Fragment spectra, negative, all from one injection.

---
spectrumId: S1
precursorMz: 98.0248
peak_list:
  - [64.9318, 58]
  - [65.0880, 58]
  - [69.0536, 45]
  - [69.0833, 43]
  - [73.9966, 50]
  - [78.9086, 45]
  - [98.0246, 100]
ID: Best ion formula, uncertain: C4H4NO2-. Some main peaks are unassigned, so the spectrum may be mixed. Observed at 1315 s. CE 37.

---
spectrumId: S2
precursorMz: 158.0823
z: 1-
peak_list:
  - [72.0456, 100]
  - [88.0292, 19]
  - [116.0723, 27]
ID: Ion C7H12NO3-, likely [M-H]- of C7H13NO3; structure open. Observed at 1320 s. CE 37.
Fragment ions: 116.0723 C5H10NO2- | 72.0456 C3H6NO-

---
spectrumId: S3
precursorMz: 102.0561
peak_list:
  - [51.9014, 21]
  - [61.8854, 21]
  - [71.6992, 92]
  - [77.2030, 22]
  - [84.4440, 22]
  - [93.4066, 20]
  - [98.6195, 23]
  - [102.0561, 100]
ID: Best ion formula, uncertain: C4H8NO2-. Possibly formed in the source. Some main peaks are unassigned, so the spectrum may be mixed. Observed at 1312 s. CE 37.

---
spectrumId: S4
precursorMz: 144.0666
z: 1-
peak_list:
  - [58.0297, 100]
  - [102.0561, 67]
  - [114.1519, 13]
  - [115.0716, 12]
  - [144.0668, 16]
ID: Tentatively 4-acetamidobutanoate, CC(=O)NCCCC(=O)O or a related isomer (C6H11NO3, [M-H]-). Observed at 1315 s. CE 37.
Fragment ions: 144.0668 C6H10NO3- (precursor) | 102.0561 C4H8NO2- | 58.0297 C2H4NO-
Chance of each structure for C6H11NO3 [M-H]-: 4-acetamidobutanoate, CC(=O)NCCCC(=O)O, p=0.48 | 2-acetamidobutanoic acid, CCC(NC(C)=O)C(=O)O, p=0.07 | other, p=0.45

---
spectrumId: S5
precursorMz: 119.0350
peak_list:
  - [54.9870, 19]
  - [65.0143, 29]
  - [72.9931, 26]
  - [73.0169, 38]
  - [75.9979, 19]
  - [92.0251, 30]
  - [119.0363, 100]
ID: Composition C4H7O4-; not identified further. Observed at 1321 s. CE 37.

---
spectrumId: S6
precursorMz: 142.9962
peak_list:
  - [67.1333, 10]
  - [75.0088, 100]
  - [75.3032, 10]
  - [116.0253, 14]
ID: Best ion formula, uncertain: C3H4NaO5-. Another ion of the same compound would help confirm this. Observed at 1316 s. CE 37.
Fragment ions: 75.0088 C2H3O3-

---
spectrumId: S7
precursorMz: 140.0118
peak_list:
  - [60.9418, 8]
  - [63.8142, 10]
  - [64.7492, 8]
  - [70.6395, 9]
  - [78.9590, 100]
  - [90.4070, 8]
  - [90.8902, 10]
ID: Ion C2H7NO4P-, likely [M-H]- of C2H8NO4P; structure open. Observed at 1313 s. CE 37.
Fragment ions: 78.9590 O3P-
Chance of each structure for C2H8NO4P [M-H]-: Ethanolamine phosphate, NCCOP(=O)(O)O, p=0.41 | [methoxy(methyl)amino]phosphonic acid, CON(C)P(=O)(O)O, p=0.06 | [(1r)-2-Amino-1-Hydroxyethyl]phosphonic Acid, NCC(O)P(=O)(O)O, p=0.04 | 1-aminoethyl dihydrogen phosphate, CC(N)OP(=O)(O)O, p=0.04 | other, p=0.45

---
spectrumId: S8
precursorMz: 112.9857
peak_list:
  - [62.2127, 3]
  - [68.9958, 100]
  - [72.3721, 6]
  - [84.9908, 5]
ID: Tentatively Trifluoroacetic acid, O=C(O)C(F)(F)F or a related isomer (C2HF3O2, [M-H]-). Class: Carboxylic acids and derivatives. Observed at 1313 s. CE 37.
Fragment ions: 84.9908 CF3O- | 68.9958 CF3-
Chance of each structure for C2HF3O2 [M-H]-: Trifluoroacetic acid, O=C(O)C(F)(F)F, p=0.48 | other, p=0.52

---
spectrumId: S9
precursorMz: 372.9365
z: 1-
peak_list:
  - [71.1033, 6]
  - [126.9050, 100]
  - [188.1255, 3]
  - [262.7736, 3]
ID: Likely inorganic or metal-containing ion. Observed at 1317 s. CE 37.

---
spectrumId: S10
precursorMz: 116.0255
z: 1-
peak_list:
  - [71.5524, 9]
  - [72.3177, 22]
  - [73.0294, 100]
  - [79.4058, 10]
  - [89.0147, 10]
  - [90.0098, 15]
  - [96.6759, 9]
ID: Composition C6H2N3-; not identified further. This scan alone may not settle the call. Some main peaks are unassigned, so the spectrum may be mixed. Observed at 1311 s. CE 37.

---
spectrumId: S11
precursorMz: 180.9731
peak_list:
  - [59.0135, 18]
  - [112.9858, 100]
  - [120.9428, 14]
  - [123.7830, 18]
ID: Likely salt cluster ion: C3H3O6Na2-. This scan alone may not settle the call. Observed at 1320 s. CE 37.

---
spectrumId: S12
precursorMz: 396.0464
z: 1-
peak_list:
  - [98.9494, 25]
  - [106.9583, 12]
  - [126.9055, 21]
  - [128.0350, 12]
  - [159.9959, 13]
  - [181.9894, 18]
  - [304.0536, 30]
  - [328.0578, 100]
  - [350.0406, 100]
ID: Mass differences fit CH2O2 to 350.0406. Observed at 1322 s. CE 37.

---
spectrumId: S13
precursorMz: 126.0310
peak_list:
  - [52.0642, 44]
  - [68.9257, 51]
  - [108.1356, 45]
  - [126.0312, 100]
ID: Best ion formula, uncertain: C4H4N3O2-. Some main peaks are unassigned, so the spectrum may be mixed. Observed at 1313 s. CE 37.

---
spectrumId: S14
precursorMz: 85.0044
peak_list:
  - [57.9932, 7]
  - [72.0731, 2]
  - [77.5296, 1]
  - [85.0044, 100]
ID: Ion C2HN2O2-, likely [M-H]- of C2H2N2O2; structure open. Observed at 1315 s. CE 37.
Fragment ions: 85.0044 C2HN2O2- (precursor) | 57.9932 CNO2-

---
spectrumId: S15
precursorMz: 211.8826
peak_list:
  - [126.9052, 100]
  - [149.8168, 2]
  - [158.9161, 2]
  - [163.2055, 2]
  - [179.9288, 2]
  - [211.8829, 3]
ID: Likely inorganic or metal-containing ion. Observed at 1319 s. CE 37.

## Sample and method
Organism: Mus musculus
Instrument: Thermo Q Exactive Plus Orbitrap
Study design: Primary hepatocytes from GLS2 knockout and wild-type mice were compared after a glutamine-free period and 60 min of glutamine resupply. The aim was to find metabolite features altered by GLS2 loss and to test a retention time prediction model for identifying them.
This injection: material: primary hepatocytes; time: 60 min after glutamine; treatment: 5 mM glutamine resupply after glutamine-free medium; genotype: GLS2 knockout; chromatography: Other; HILICpak VT50 2D column (150 mm x 2.0 mm, 5 µm particle size, Shodex, Japan)
Data set: GLS2KO vs WT mouse hepatocytes
